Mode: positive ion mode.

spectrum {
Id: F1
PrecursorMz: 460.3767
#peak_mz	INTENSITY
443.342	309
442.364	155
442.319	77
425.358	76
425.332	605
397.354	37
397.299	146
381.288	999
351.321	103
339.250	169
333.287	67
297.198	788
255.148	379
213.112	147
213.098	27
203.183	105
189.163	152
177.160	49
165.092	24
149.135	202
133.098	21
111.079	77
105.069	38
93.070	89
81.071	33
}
Tentative composition C29H50NO3+. Another ion of the same compound would help confirm this. Some main peaks are unassigned, so the spectrum may be mixed. Elutes at 466 s.

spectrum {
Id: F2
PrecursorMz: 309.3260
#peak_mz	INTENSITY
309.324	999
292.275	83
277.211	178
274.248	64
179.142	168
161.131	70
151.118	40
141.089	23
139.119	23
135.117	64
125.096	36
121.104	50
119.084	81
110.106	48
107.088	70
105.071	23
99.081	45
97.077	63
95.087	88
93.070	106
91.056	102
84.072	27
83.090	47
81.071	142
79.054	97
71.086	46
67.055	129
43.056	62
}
Fragments with one fitting formula: 105.071 C8H9+, 97.077 C5H9N2+, 95.087 C7H11+, 81.071 C6H9+, 79.054 C6H7+, 71.086 C5H11+, 67.055 C5H7+. Elutes at 467 s.

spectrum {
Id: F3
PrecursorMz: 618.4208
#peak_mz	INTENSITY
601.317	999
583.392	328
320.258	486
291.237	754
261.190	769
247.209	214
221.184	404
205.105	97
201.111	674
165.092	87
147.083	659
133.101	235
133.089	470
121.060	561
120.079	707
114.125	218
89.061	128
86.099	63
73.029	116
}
Fragments with one fitting formula: 133.101 C10H13+, 89.061 C4H9O2+, 73.029 C3H5O2+. Elutes at 465 s.

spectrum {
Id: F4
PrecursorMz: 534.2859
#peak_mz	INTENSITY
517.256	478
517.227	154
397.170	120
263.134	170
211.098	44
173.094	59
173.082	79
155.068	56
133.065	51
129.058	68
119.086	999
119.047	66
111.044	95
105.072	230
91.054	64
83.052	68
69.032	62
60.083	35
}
Tentative composition C32H40NO6+. Another ion of the same compound would help confirm this. Elutes at 471 s.
Fragment ions: 69.032 = C4H5O+; 91.054 = C7H7+; 111.044 = C6H7O2+; 119.086 = C9H11+; 133.065 = C9H9O+; 173.082 = C8H13O4+; 211.098 = C11H15O4+; 517.256 = C32H37O6+ (NH3 lost)

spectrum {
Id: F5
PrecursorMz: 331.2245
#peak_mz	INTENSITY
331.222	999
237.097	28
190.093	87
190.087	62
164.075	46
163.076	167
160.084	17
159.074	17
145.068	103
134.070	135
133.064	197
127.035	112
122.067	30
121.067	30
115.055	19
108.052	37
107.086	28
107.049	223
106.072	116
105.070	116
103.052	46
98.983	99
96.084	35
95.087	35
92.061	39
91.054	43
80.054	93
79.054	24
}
Fragments with one fitting formula: 115.055 C9H7+, 107.086 C8H11+, 105.070 C8H9+, 91.054 C7H7+, 79.054 C6H7+. Elutes at 470 s.

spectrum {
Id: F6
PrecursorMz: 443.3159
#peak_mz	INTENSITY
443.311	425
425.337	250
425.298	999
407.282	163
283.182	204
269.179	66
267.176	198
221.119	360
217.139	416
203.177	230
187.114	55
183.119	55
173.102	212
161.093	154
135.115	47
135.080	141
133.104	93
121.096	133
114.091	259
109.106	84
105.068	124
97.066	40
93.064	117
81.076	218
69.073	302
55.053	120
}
Tentative composition C28H43O4+. A better scan would help confirm this. Some main peaks are unassigned, so the spectrum may be mixed. Elutes at 472 s.

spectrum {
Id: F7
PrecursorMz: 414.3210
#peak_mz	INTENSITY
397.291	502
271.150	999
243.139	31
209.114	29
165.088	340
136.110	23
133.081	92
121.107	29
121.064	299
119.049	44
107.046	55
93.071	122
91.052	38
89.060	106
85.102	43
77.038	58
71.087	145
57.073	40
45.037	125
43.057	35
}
Tentative composition C23H44NO5+. A better scan would help confirm this. Some main peaks are unassigned, so the spectrum may be mixed. Elutes at 466 s.

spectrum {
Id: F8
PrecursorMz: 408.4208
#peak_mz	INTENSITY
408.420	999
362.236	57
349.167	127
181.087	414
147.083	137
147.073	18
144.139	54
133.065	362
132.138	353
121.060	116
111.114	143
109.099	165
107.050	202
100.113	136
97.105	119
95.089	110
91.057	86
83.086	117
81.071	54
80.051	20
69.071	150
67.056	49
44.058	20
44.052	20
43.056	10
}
Fragments with one fitting formula: 132.138 C7H18NO+, 107.050 C7H7O+, 100.113 C6H14N+, 83.086 C6H11+, 81.071 C6H9+, 69.071 C5H9+. Elutes at 470 s.

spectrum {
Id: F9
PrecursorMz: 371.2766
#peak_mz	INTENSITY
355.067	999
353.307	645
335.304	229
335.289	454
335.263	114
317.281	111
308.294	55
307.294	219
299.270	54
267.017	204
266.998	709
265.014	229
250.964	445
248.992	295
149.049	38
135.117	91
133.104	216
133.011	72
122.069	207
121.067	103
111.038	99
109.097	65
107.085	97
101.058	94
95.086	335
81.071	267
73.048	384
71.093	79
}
Reads as siloxane background ion. A better scan would help confirm this. Elutes at 466 s.

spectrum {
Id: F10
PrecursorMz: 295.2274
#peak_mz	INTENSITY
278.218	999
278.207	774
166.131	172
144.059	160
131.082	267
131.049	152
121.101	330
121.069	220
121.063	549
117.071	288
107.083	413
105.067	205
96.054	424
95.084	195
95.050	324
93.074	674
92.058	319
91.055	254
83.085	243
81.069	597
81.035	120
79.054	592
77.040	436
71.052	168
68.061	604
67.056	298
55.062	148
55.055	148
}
Tentative composition C18H31O3+. Some main peaks are unassigned, so the spectrum may be mixed. Elutes at 471 s.

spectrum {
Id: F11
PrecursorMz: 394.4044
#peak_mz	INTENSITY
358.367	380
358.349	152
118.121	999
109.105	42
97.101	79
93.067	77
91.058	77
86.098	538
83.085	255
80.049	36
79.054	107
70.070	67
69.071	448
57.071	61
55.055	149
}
Fragments with one fitting formula: 97.101 C7H13+, 83.085 C6H11+, 79.054 C6H7+, 69.071 C5H9+, 57.071 C4H9+, 55.055 C4H7+. Elutes at 473 s.

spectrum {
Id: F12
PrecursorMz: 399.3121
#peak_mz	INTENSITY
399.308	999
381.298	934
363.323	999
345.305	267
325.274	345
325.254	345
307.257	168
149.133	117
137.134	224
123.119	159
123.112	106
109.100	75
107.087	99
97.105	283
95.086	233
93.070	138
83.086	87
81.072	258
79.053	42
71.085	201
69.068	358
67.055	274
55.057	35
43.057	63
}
Fragments with one fitting formula: 149.133 C11H17+, 137.134 C10H17+, 107.087 C8H11+, 95.086 C7H11+, 93.070 C7H9+, 83.086 C6H11+, 71.085 C5H11+, 67.055 C5H7+. Elutes at 473 s.

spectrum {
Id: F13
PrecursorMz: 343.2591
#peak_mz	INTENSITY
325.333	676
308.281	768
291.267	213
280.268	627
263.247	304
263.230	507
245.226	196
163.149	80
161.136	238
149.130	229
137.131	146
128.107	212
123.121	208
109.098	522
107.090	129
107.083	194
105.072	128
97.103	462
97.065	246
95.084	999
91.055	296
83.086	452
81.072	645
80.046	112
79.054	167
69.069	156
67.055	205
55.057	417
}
Fragments with one fitting formula: 163.149 C12H19+, 91.055 C7H7+, 83.086 C6H11+, 79.054 C6H7+, 69.069 C5H9+, 67.055 C5H7+. Elutes at 468 s.

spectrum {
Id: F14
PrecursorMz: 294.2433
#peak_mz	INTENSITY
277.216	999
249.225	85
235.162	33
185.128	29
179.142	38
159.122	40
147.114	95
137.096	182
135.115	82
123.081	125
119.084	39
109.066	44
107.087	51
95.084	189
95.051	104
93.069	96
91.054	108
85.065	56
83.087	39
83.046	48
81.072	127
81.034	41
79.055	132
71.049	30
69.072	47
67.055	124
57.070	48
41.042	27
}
Tentative composition C18H32NO2+. Elutes at 470 s.
Fragment ions: 57.070 = C4H9+; 67.055 = C5H7+; 79.055 = C6H7+; 81.034 = C5H5O+; 85.065 = C5H9O+; 91.054 = C7H7+; 93.069 = C7H9+; 107.087 = C8H11+; 109.066 = C7H9O+; 123.081 = C8H11O+; 137.096 = C9H13O+; 277.216 = C18H29O2+ (NH3 lost)

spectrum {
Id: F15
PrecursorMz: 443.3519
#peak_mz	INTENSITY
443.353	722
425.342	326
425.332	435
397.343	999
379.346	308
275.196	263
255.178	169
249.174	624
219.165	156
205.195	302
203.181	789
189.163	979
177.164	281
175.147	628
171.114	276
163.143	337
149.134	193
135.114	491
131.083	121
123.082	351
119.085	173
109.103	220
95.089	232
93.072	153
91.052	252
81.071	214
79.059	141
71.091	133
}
Composition C29H47O3+; not identified further. Elutes at 465 s.

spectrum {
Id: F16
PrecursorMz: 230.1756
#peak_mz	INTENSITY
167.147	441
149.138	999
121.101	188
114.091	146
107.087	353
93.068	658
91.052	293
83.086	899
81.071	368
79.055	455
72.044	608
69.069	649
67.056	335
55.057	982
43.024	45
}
Composition C12H24NO3+; not identified further. Some main peaks are unassigned, so the spectrum may be mixed. Elutes at 469 s.

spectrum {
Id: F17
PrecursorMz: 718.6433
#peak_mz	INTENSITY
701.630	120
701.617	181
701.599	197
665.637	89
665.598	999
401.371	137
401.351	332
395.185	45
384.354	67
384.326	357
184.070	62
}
Tentative composition C44H84N3O4+. A better scan would help confirm this. Elutes at 466 s.
Chance of each structure for C44H80N2O4 [M+NH4]+: CCCCCCC(O)CCCCCCCCCCC(=O)NCc1cccc(CNC(=O)CCCCCCCCCCC(O)CCCCCC)c1 23%; CCCCCCC(O)CCCCCCCCCCC(=O)NCc1ccc(CNC(=O)CCCCCCCCCCC(O)CCCCCC)cc1 5%; none of these 72%
Fragment ions: 384.326 = C26H42NO+; 665.598 = C44H77N2O2+ (2 H2O + NH3 lost); 701.617 = C44H81N2O4+ (NH3 lost)

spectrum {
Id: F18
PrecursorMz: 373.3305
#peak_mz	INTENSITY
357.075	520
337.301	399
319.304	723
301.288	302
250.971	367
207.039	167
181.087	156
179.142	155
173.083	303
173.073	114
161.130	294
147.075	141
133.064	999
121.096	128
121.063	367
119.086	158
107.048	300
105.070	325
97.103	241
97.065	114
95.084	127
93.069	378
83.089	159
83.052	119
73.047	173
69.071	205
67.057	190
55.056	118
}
Tentative composition C22H45O4+. Elutes at 466 s.

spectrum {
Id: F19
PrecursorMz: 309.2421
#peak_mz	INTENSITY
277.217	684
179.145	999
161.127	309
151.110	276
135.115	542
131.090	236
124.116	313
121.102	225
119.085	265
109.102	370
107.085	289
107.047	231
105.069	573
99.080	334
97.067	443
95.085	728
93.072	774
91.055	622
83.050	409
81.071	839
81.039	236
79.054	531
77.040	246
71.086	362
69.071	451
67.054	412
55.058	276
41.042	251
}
Composition C19H33O3+; not identified further. Elutes at 468 s.
Fragment ions: 67.054 = C5H7+; 69.071 = C5H9+; 71.086 = C5H11+; 79.054 = C6H7+; 81.071 = C6H9+; 83.050 = C5H7O+; 91.055 = C7H7+; 95.085 = C7H11+; 99.080 = C6H11O+; 107.085 = C8H11+; 109.102 = C8H13+; 119.085 = C9H11+; 121.102 = C9H13+; 277.217 = C18H29O2+ (CH4O lost)

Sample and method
Source given for the study: unidentified soil organisms
Instrument: TripleTOF 5600
This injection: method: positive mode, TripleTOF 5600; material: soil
Data set: Nitrogen deposition soil samples
Repository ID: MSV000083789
